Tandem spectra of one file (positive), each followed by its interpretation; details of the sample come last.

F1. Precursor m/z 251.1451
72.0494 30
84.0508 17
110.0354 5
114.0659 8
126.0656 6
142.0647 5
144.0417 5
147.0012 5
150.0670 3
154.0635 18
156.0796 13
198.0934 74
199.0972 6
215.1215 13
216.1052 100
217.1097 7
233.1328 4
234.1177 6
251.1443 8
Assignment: Fragments with one fitting formula: 114.0659 C4H8N3O+. No confident formula. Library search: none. Observed at 14 s.

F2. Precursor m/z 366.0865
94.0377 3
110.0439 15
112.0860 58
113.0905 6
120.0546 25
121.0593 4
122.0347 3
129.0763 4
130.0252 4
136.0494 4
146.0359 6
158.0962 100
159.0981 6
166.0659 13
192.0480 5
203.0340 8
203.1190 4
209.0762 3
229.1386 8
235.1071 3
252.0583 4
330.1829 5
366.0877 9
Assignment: Fragments with one fitting formula: 166.0659 C12H8N+, 158.0962 C11H12N+. No confident formula. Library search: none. Observed at 34 s.

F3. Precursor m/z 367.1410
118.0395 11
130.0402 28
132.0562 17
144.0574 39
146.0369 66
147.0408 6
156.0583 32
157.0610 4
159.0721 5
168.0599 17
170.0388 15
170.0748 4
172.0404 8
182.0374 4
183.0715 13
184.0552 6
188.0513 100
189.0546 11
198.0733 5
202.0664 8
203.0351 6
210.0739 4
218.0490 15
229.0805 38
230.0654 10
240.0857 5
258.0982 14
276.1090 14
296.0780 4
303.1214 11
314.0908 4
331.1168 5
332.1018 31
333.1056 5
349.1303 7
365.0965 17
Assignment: Precursor loses H2O + NH3 to 332.1018. Fragments with one fitting formula: 118.0395 C6H4N3+. No confident formula. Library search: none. Observed at 43 s.

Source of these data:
Study organism: Several mushrooms species
Instrument: impact HD
Study design: Wild mushroom fruiting bodies collected at a regional mushroom festival were profiled by untargeted LC-MS/MS to catalogue their metabolites. Samples are many different species with no treatment groups; blanks and QC runs are included.
Extract: methanol
Setting: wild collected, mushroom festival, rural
Material: mushroom fruiting body tissue
Dataset: Mount Pisgah Mushrooms 2019 Samples
Keywords: Mushrooms, Mount Pisgah
MassIVE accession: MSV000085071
